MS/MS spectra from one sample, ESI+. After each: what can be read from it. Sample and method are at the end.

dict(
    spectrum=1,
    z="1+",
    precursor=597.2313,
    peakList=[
    (511.173,9999),
    (321.170,5044,"C18H25O5+"),
    (512.161,3319),
    (345.133,2335,"C19H21O6+"),
    (253.106,2320,"C13H17O5+"),
    (217.086,2318,"C13H13O3+"),
    (323.153,1907),
    (277.070,1763,"C14H13O6+"),
    (149.024,1627,"C8H5O3+"),
    (184.074,1421)
]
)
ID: Likely formula C30H38O11 ([M+Na]+, ion C30H38NaO11+). This ion alone may not settle the call. Confidence 0.88. RT 17.4 min.

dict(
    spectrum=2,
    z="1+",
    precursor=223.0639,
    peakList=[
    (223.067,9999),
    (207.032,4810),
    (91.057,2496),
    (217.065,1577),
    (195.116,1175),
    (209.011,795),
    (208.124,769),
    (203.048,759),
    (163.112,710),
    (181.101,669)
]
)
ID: Unassigned. RT 17.4 min.

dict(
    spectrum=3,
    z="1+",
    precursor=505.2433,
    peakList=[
    (149.024,9999,"C8H5O3+"),
    (253.107,9770,"C13H17O5+"),
    (217.086,7323,"C13H13O3+"),
    (69.070,3733,"C5H9+"),
    (167.034,3720,"C8H7O4+"),
    (235.097,3608,"C13H15O4+"),
    (321.170,3310,"C18H25O5+"),
    (254.111,1360),
    (218.090,920),
    (185.081,794,"C9H13O4+")
]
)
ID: Best ion formula, uncertain: C27H37O9+. Confidence 0.64. RT 17.5 min.

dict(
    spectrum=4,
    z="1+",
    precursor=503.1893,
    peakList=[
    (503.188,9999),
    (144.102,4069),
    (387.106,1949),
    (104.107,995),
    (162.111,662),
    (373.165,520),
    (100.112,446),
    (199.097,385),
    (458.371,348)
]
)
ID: Best ion formula, uncertain: C24H32NaO10+. A better scan would help confirm this. RT 17.6 min.

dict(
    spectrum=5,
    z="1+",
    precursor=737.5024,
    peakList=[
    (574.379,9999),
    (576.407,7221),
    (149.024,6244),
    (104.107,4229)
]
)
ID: Best ion formula, uncertain: C36H74NaO13+. This ion alone may not settle the call. RT 17.7 min.

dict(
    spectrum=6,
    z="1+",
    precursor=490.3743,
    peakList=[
    (104.107,9999,"C5H14NO+"),
    (490.375,2654,"C26H52NO7+ (precursor)"),
    (132.102,2430,"C6H14NO2+"),
    (105.110,640),
    (86.096,344),
    (133.106,195),
    (73.028,138),
    (60.081,135)
]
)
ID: Likely LDGCC 16:0, CCCCCCCCCCCCCCCC(=O)OCC(O)COC(OCC[N+](C)(C)C)C(=O)[O-] or a close isomer (C26H51NO7, [M+H]+). Confidence 0.84. RT 17.7 min.
Chance of each structure for C26H51NO7 [M+H]+: 84% LDGCC 16:0, CCCCCCCCCCCCCCCC(=O)OCC(O)COC(OCC[N+](C)(C)C)C(=O)[O-]; 16% none of these

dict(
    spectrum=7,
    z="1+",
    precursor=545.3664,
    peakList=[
    (503.320,9999,"C24H48NaO9+ (loss of C3H6)"),
    (504.338,4586),
    (503.262,987)
]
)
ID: Likely formula C27H54O9 ([M+Na]+, ion C27H54NaO9+). Likely class: Organooxygen compounds. This ion alone may not settle the call. Confidence 0.84. RT 17.8 min.

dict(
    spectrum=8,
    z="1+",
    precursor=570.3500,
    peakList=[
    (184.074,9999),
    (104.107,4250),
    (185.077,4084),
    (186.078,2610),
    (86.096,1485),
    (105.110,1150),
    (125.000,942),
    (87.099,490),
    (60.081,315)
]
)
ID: By mass alone: 104.107 C5H14NO+, 86.096 C5H12N+. Often a marker: 104.107 (choline); isomers are possible. RT 17.9 min.

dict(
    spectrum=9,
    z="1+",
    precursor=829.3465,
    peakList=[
    (281.100,9999,"C12H18NaO6+"),
    (367.137,5649,"C16H24NaO8+"),
    (295.116,4145,"C13H20NaO6+"),
    (195.063,4004,"C8H12NaO4+"),
    (381.152,3308,"C17H26NaO8+"),
    (299.110,2374,"C12H20NaO7+"),
    (385.147,1954,"C16H26NaO9+"),
    (467.189,1712,"C21H32NaO10+"),
    (209.079,1642,"C9H14NaO4+"),
    (453.173,1637,"C20H30NaO10+")
]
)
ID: Best ion formula, uncertain: C37H58NaO19+. Confidence 0.59. RT 18.3 min.

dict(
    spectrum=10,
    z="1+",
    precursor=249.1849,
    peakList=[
    (249.185,9999,"C16H25O2+ (precursor)"),
    (193.123,8817,"C12H17O2+ (piece *c1cc(C(C)=O)cc(C(C)(C)C)c1O)"),
    (137.060,711,"C8H9O2+"),
    (57.070,238),
    (163.039,155),
    (175.112,122),
    (207.118,90)
]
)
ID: [M+H]+ of C16H24O2, probably 3',5'-Bis(tert-butyl)-4'-hydroxyacetophenone, CC(=O)c1cc(C(C)(C)C)c(O)c(C(C)(C)C)c1. Confidence 0.85. RT 18.6 min.
Chance of each structure for C16H24O2 [M+H]+: 85% 3',5'-Bis(tert-butyl)-4'-hydroxyacetophenone, CC(=O)c1cc(C(C)(C)C)c(O)c(C(C)(C)C)c1; 4% 1-(3,5-dibutyl-4-hydroxyphenyl)ethanone, CCCCc1cc(C(C)=O)cc(CCCC)c1O; 11% none of these

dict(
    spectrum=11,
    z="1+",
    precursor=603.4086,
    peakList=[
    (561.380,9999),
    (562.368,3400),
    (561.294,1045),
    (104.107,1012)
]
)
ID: Best ion formula, uncertain: C32H59O10+. A better scan would help confirm this. RT 18.6 min.

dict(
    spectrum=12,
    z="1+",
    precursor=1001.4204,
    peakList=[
    (281.100,9999,"C12H18NaO6+"),
    (367.137,7328,"C16H24NaO8+"),
    (195.063,3574,"C8H12NaO4+"),
    (295.116,2881,"C13H20NaO6+"),
    (453.174,2807,"C20H30NaO10+"),
    (381.153,2768,"C17H26NaO8+"),
    (299.111,1708,"C12H20NaO7+"),
    (467.189,1521,"C21H32NaO10+"),
    (385.147,1484,"C16H26NaO9+"),
    (209.079,1099,"C9H14NaO4+")
]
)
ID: Best ion formula, uncertain: C45H70NaO23+. Confidence 0.51. RT 19.0 min.

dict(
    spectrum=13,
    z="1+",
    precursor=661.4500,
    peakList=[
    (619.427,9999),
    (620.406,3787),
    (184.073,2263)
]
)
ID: The ion is C33H66NaO11+. This ion alone may not settle the call. RT 19.2 min.

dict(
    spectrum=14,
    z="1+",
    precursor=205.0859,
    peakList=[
    (205.086,9999,"C12H13O3+ (precursor)"),
    (159.117,3476),
    (145.101,3404),
    (190.077,2462),
    (131.086,2052,"C10H11+ (loss of C2H2O3)"),
    (159.080,1596,"C11H11O+ (loss of CH2O2)"),
    (177.091,1543,"C11H13O2+ (loss of CO)"),
    (163.076,1439,"C10H11O2+ (loss of C2H2O)"),
    (187.111,1411),
    (163.112,1377)
]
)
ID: The ion is C12H13O3+. Confidence 0.99. RT 19.3 min.

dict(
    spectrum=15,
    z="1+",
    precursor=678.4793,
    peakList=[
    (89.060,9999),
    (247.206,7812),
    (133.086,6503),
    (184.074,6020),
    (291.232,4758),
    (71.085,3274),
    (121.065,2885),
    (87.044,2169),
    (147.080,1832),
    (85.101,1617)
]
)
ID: By mass alone: 133.086 C6H13O3+, 121.065 C8H9O+, 89.060 C4H9O2+, 87.044 C4H7O2+, 85.101 C6H13+, 71.085 C5H11+. Often a marker: 133.086 (polyethylene glycol unit), 89.060 (polyethylene glycol unit); isomers are possible. RT 19.3 min.

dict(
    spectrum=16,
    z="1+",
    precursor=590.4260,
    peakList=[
    (89.060,9999),
    (247.206,9062,"C17H27O+"),
    (133.086,5947),
    (291.232,4929,"C19H31O2+"),
    (121.065,4443,"C8H9O+"),
    (71.085,3205,"C5H11+"),
    (85.101,2800,"C6H13+"),
    (165.091,2136,"C10H13O2+"),
    (147.081,1870,"C10H11O+"),
    (87.044,1004,"C4H7O2+")
]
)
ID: Tentatively CCCCCCCCCc1ccc(OCCOCCOCCOCCOCCOCCOCCOCCO)cc1 or a related isomer (C31H56O9, [M+NH4]+). Confidence 0.52. RT 19.4 min.
Chance of each structure for C31H56O9 [M+NH4]+: 30% CCCCCCCCCc1ccc(OCCOCCOCCOCCOCCOCCOCCOCCO)cc1; 20% CCCCCCC(C)(C)c1ccc(OCCOCCOCCOCCOCCOCCOCCOCCO)cc1; 50% none of these

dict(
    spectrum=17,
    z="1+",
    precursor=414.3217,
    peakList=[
    (121.065,9999,"C8H9O+"),
    (165.091,6342,"C10H13O2+"),
    (89.060,5292),
    (71.085,3584,"C5H11+"),
    (133.086,3037),
    (85.101,2563,"C6H13+"),
    (247.206,2363),
    (271.154,2206,"C14H23O5+"),
    (147.081,1438,"C10H11O+"),
    (209.117,1131,"C12H17O3+")
]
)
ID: Tentatively nonoxynol 4, CCCCCCCCCc1ccc(OCCOCCOCCOCCO)cc1 or a related isomer (C23H40O5, [M+NH4]+). Confidence 0.51. RT 19.5 min.
Chance of each structure for C23H40O5 [M+NH4]+: 30% CCCCCCC(C)(C)c1ccc(OCCOCCOCCOCCO)cc1; 15% nonoxynol 4, CCCCCCCCCc1ccc(OCCOCCOCCOCCO)cc1; 55% none of these

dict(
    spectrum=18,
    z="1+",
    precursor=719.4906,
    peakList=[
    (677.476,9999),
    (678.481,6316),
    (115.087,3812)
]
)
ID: Best ion formula, uncertain: C36H72NaO12+. This ion alone may not settle the call. RT 19.6 min.

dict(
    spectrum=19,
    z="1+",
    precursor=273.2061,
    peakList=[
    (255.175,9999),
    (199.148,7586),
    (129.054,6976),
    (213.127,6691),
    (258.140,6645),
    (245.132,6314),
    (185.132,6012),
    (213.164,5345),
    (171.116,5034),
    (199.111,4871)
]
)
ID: The ion is C15H29O4+. A better scan would help confirm this. RT 19.6 min.

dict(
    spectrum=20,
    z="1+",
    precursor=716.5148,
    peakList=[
    (117.055,9999,"C5H9O3+"),
    (89.060,2734,"C4H9O2+"),
    (133.086,1639,"C6H13O3+"),
    (59.049,962,"C3H7O+"),
    (161.081,680,"C7H13O4+"),
    (184.074,467),
    (87.044,369),
    (107.071,233),
    (71.086,200),
    (177.113,188)
]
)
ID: Tentatively CCCCCCCCCCCCOCCOCCOCCOCCOCCOCCOCCOCCOCCOCCOCC(=O)OC or a related isomer (C35H70O13, [M+NH4]+). Likely class: Carboxylic acids and derivatives. Confidence 0.64. RT 19.8 min.
Chance of each structure for C35H70O13 [M+NH4]+: 64% CCCCCCCCCCCCOCCOCCOCCOCCOCCOCCOCCOCCOCCOCCOCC(=O)OC; 36% none of these

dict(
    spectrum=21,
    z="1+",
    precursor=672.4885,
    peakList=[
    (117.054,9999,"C5H9O3+"),
    (89.059,2766,"C4H9O2+"),
    (133.086,1806,"C6H13O3+"),
    (59.049,890,"C3H7O+"),
    (161.080,768,"C7H13O4+"),
    (71.085,353),
    (87.043,306),
    (107.070,268),
    (177.112,175),
    (85.101,168)
]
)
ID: Tentatively CCCCCCCCCCCCOCCOCCOCCOCCOCCOCCOCCOCCOCCOCC(=O)OC or a related isomer (C33H66O12, [M+NH4]+). Confidence 0.69. RT 19.9 min.
Chance of each structure for C33H66O12 [M+NH4]+: 69% CCCCCCCCCCCCOCCOCCOCCOCCOCCOCCOCCOCCOCCOCC(=O)OC; 31% none of these

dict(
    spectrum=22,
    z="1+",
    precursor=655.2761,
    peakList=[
    (568.268,9999),
    (569.271,4233),
    (509.230,3967,"C28H33N2O7+"),
    (495.239,3420),
    (466.272,2237,"C30H34N4O+•"),
    (524.278,2088),
    (496.244,1753,"C27H34N3O6+"),
    (539.228,1644,"C31H31N4O5+"),
    (521.233,1600),
    (520.246,1511)
]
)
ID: Best ion formula, uncertain: C36H39N4O8+. A better scan would help confirm this. Confidence 0.72. RT 19.9 min.

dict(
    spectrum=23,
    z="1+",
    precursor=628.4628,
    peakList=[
    (117.054,9999,"C5H9O3+"),
    (89.059,2844,"C4H9O2+"),
    (133.086,2077,"C6H13O3+"),
    (59.049,756,"C3H7O+"),
    (161.081,655,"C7H13O4+"),
    (71.085,410,"C5H11+"),
    (87.044,360),
    (107.070,252),
    (177.112,244),
    (118.058,209)
]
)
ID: Tentatively CCCCCCCCCCCCOCCOCCOCCOCCOCCOCCOCCOCCOCC(=O)OC or a related isomer (C31H62O11, [M+NH4]+). Likely class: Carboxylic acids and derivatives. Confidence 0.67. RT 19.9 min.
Chance of each structure for C31H62O11 [M+NH4]+: 67% CCCCCCCCCCCCOCCOCCOCCOCCOCCOCCOCCOCCOCC(=O)OC; 33% none of these

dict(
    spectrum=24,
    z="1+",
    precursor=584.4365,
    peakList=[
    (117.054,9999,"C5H9O3+"),
    (89.059,2751,"C4H9O2+"),
    (133.086,2068,"C6H13O3+"),
    (161.081,659,"C7H13O4+"),
    (59.049,636,"C3H7O+"),
    (87.044,320),
    (107.070,259),
    (131.070,243),
    (71.085,235),
    (85.101,228)
]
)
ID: Tentatively CCCCCCCCCCCCOCCOCCOCCOCCOCCOCCOCCOCC(=O)OC or a related isomer (C29H58O10, [M+NH4]+). Confidence 0.62. RT 20.0 min.
Chance of each structure for C29H58O10 [M+NH4]+: 62% CCCCCCCCCCCCOCCOCCOCCOCCOCCOCCOCCOCC(=O)OC; 38% none of these

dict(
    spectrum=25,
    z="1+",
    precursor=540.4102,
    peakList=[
    (117.054,9999,"C5H9O3+"),
    (89.059,2438,"C4H9O2+"),
    (133.086,1998,"C6H13O3+"),
    (161.081,589,"C7H13O4+"),
    (59.049,495,"C3H7O+"),
    (177.112,274),
    (107.070,261),
    (71.085,260),
    (85.101,211),
    (87.044,205)
]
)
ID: Likely CCCCCCCCCCCCOCCOCCOCCOCCOCCOCCOCC(=O)OC or a close isomer (C27H54O9, [M+NH4]+). Confidence 0.76. RT 20.1 min.
Chance of each structure for C27H54O9 [M+NH4]+: 76% CCCCCCCCCCCCOCCOCCOCCOCCOCCOCCOCC(=O)OC; 24% none of these

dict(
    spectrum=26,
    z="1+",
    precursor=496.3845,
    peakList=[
    (117.055,9999,"C5H9O3+"),
    (89.060,2259,"C4H9O2+"),
    (133.086,1639,"C6H13O3+"),
    (161.081,629,"C7H13O4+"),
    (59.049,571,"C3H7O+"),
    (71.085,352),
    (131.070,298),
    (177.112,274),
    (87.044,243),
    (85.101,209)
]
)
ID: Likely CCCCCCCCCCCCOCCOCCOCCOCCOCCOCC(=O)OC or a close isomer (C25H50O8, [M+NH4]+). Confidence 0.73. RT 20.1 min.
Chance of each structure for C25H50O8 [M+NH4]+: 73% CCCCCCCCCCCCOCCOCCOCCOCCOCCOCC(=O)OC; 27% none of these

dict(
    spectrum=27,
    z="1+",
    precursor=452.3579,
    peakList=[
    (117.055,9999,"C5H9O3+"),
    (133.086,1684,"C6H13O3+"),
    (89.060,1598,"C4H9O2+"),
    (161.081,502,"C7H13O4+"),
    (59.049,465,"C3H7O+"),
    (121.086,314),
    (71.085,305),
    (131.070,300),
    (85.101,265),
    (87.044,263)
]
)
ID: Tentatively CCCCCCCCCCCCOCCOCCOCCOCCOCC(=O)OC or a related isomer (C23H46O7, [M+NH4]+). Likely class: Carboxylic acids and derivatives. Confidence 0.62. RT 20.2 min.
Chance of each structure for C23H46O7 [M+NH4]+: 62% CCCCCCCCCCCCOCCOCCOCCOCCOCC(=O)OC; 4% CCCCCCCCCCCCOCCOCCOCCOCCOCCC(=O)O; 34% none of these

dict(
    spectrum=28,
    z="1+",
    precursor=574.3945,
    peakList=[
    (117.054,9999,"C5H9O3+"),
    (247.206,2391,"C17H27O+"),
    (291.232,1167,"C19H31O2+"),
    (121.065,1116,"C8H9O+"),
    (71.085,986,"C5H11+"),
    (59.049,845,"C3H7O+"),
    (147.080,753,"C10H11O+"),
    (85.101,697,"C6H13+"),
    (165.091,659,"C10H13O2+"),
    (87.044,612,"C4H7O2+")
]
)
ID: Tentatively CCCCCCCCCc1ccc(OCCOCCOCCOCCOCCOCCOCC(=O)OC)cc1 or a related isomer (C30H52O9, [M+NH4]+). Confidence 0.53. RT 20.2 min.
Chance of each structure for C30H52O9 [M+NH4]+: 41% CCCCCCCCCc1ccc(OCCOCCOCCOCCOCCOCCOCC(=O)OC)cc1; 19% CCCCCCCCCc1ccc(OCCOCCOCCOCCOCCOCCOCCC(=O)O)cc1; 40% none of these

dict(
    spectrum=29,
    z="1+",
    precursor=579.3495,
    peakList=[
    (493.241,9999,"C24H38NaO9+ (loss of C6H14)"),
    (199.058,4799,"C7H12NaO5+"),
    (155.032,3547,"C5H8NaO4+"),
    (315.140,3276),
    (227.090,3103,"C9H16NaO5+"),
    (243.085,3075,"C9H16NaO6+"),
    (453.212,2150),
    (494.255,1937),
    (216.060,1923),
    (331.138,1518)
]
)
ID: Tentatively CCCCCCCCCc1ccc(OCCOCCOCCOCCOCCOCCOCC(=O)OC)cc1 or a related isomer (C30H52O9, [M+Na]+). This ion alone may not settle the call. Confidence 0.52. RT 20.2 min.

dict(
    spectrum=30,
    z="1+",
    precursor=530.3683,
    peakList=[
    (117.055,9999,"C5H9O3+"),
    (247.206,2149,"C17H27O+"),
    (121.065,1233,"C8H9O+"),
    (291.232,1058,"C19H31O2+"),
    (71.085,872,"C5H11+"),
    (85.101,809,"C6H13+"),
    (59.049,789,"C3H7O+"),
    (165.091,754,"C10H13O2+"),
    (147.080,550,"C10H11O+"),
    (87.044,453,"C4H7O2+")
]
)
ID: Tentatively CCCCCCCCCc1ccc(OCCOCCOCCOCCOCCOCC(=O)OC)cc1 or a related isomer (C28H48O8, [M+NH4]+). Confidence 0.51. RT 20.3 min.
Chance of each structure for C28H48O8 [M+NH4]+: 27% CCCCCCCCCc1ccc(OCCOCCOCCOCCOCCOCC(=O)OC)cc1; 9% CCCCCCC(C)(C)c1ccc(OCCOCCOCCOCCOCCOCC(=O)OC)cc1 (in silico); 64% none of these

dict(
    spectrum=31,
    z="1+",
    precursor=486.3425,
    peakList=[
    (117.054,9999,"C5H9O3+"),
    (247.206,1924,"C17H27O+"),
    (121.065,1621,"C8H9O+"),
    (71.085,1113,"C5H11+"),
    (85.101,858,"C6H13+"),
    (59.049,779,"C3H7O+"),
    (165.091,713,"C10H13O2+"),
    (291.232,678,"C19H31O2+"),
    (147.080,476,"C10H11O+"),
    (135.080,465,"C9H11O+")
]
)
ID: Tentatively CCCCCCCCCc1ccc(OCCOCCOCCOCCOCC(=O)OC)cc1 or a related isomer (C26H44O7, [M+NH4]+). Confidence 0.52. RT 20.3 min.
Chance of each structure for C26H44O7 [M+NH4]+: 27% CCCCCCCCCc1ccc(OCCOCCOCCOCCOCC(=O)OC)cc1; 73% none of these

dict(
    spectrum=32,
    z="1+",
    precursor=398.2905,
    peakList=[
    (117.055,9999,"C5H9O3+"),
    (71.085,1863,"C5H11+"),
    (85.101,1490,"C6H13+"),
    (149.096,1379,"C10H13O+"),
    (133.065,952,"C9H9O+"),
    (121.065,934,"C8H9O+"),
    (59.049,754,"C3H7O+"),
    (177.091,735,"C11H13O2+"),
    (118.058,503),
    (135.080,496,"C9H11O+")
]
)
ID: Tentatively methyl 2-[2-[2-(4-nonylphenoxy)ethoxy]ethoxy]acetate, CCCCCCCCCc1ccc(OCCOCCOCC(=O)OC)cc1 or a related isomer (C22H36O5, [M+NH4]+). Confidence 0.50. RT 20.5 min.

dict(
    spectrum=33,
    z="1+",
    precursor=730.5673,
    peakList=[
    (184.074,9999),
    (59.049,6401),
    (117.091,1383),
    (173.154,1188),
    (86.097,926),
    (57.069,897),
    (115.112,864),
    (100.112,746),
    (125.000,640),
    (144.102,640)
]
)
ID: By mass alone: 173.154 C10H21O2+, 144.102 C7H14NO2+, 117.091 C6H13O2+, 115.112 C7H15O+, 100.112 C6H14N+, 86.097 C5H12N+, 59.049 C3H7O+, 57.069 C4H9+. RT 20.5 min.

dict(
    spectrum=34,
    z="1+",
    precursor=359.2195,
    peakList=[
    (359.220,9999,"C20H32NaO4+ (precursor)"),
    (233.079,380,"C11H14NaO4+"),
    (109.101,111,"C8H13+"),
    (116.053,94),
    (161.133,84,"C12H17+"),
    (95.085,83,"C7H11+"),
    (147.116,79,"C11H15+"),
    (327.235,75)
]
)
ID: Likely formula C20H32O4 ([M+Na]+, ion C20H32NaO4+). Confidence 0.83. RT 20.5 min.

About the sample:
Source given for the study: environmental samples
MS platform: Q Exactive
Preparation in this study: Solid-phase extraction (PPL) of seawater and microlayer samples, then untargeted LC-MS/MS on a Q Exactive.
Material: total organic matter
Extract: solid-phase extraction (PPL)
Setting: seaspray mesocosm
Study: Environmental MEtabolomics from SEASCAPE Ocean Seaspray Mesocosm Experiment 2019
